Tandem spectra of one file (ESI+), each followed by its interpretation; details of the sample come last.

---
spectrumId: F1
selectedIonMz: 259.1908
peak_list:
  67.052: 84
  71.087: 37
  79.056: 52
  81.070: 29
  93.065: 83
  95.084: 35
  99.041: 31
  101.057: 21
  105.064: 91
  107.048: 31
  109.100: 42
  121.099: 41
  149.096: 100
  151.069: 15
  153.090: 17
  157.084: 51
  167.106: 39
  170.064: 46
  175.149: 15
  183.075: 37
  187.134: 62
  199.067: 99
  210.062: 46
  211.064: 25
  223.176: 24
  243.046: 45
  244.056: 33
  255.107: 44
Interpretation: Best ion formula, uncertain: C14H27O4+. This scan alone may not settle the call. Some main peaks are unassigned, so the spectrum may be mixed. Observed at 1409 s.

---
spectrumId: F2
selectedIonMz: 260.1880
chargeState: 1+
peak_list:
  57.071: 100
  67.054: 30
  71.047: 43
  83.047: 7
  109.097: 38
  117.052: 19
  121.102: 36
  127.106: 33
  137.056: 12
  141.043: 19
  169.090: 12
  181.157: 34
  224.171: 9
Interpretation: Low-mass fragments fit 57.071 C4H9+. No formula scored well. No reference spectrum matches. Observed at 1418 s.

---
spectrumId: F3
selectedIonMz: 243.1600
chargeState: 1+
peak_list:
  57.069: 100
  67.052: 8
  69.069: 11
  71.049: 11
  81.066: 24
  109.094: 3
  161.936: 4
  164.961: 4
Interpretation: Likely formula C13H22O4 ([M+H]+, ion C13H23O4+). Estimated probability 0.71. Observed at 1419 s.
Peak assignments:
  71.049 C4H7O+
  69.069 C5H9+
  57.069 C4H9+

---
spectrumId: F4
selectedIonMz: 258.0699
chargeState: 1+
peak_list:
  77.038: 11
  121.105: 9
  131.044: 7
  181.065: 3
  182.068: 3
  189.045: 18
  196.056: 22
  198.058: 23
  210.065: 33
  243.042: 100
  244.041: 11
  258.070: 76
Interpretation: The ion is C13H12N3OS+. This scan alone may not settle the call. Some main peaks are unassigned, so the spectrum may be mixed. Observed at 1419 s.

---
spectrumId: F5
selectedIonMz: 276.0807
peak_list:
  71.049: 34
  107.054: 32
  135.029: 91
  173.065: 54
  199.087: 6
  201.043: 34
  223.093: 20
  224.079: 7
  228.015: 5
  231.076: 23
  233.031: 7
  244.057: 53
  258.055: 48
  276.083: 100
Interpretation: Best ion formula, uncertain: C13H14N3O2S+. This scan alone may not settle the call. Some main peaks are unassigned, so the spectrum may be mixed. Observed at 1428 s.

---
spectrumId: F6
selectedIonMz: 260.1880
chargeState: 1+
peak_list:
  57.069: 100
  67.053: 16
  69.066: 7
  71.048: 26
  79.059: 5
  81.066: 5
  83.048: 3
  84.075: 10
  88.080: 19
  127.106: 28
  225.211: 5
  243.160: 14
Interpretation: Precursor loses NH3 to 243.160. Ranked ion formulas (unconfirmed): C13H26NO4+ (52% of fragment height). Under C13H26NO4+: main product ions: 243.160 C13H23O4+, 71.048 C4H7O+, 67.053 C5H7+, 57.069 C4H9+. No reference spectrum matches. Observed at 1429 s.

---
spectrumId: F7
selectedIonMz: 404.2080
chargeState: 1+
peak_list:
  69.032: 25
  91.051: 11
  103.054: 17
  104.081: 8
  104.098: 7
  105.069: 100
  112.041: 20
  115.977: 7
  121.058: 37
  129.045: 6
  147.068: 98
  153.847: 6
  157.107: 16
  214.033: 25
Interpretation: Best ion formula, uncertain: C23H26N5O2+. Estimated probability 0.53. Observed at 1432 s.
Structure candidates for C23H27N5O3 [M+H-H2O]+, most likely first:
  30% Prazobind, COc1cc2nc(N3CCN(C(=O)C4=CC5C=CC4CC5)CC3)nc(N)c2cc1OC
  70% other
Peak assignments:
  157.107 C6H13N4O+
  129.045 C8H5N2+
  105.069 C8H9+
  104.081 C3H10N3O+
  103.054 C8H7+
  91.051 C2H7N2O2+

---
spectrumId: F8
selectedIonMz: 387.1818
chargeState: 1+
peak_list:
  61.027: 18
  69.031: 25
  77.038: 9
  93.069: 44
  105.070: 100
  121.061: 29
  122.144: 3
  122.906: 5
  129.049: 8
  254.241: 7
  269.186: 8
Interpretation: Likely formula C22H26O6 ([M+H]+, ion C22H27O6+). Estimated probability 0.85. Observed at 1436 s.
Structure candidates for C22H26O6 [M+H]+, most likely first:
  51% Cc1ccc(C2OC3COC(c4ccc(C)cc4)OC3C(C(O)CO)O2)cc1
  5% Cc1ccc(C2OCC(C3OC(c4ccc(C)cc4)OC3C(O)CO)O2)cc1
  4% Cc1ccc(C2OCC(C(O)C(O)C3COC(c4ccc(C)cc4)O3)O2)cc1
  40% other
Peak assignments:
  269.186 C19H25O+
  105.070 C8H9+
  93.069 C7H9+
  77.038 C6H5+
  61.027 C2H5O2+

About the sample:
Organism: Nocardia sp.
MS platform: 6530A Q-TOF LC/MS
Sample metadata: latitude and longitude as deposited: 26.59 N, 102.03 W; strain: CC227C
Study: Mexican Actinobacterial Isolates
Keywords: Streptomyces, Nocardia, Natural products
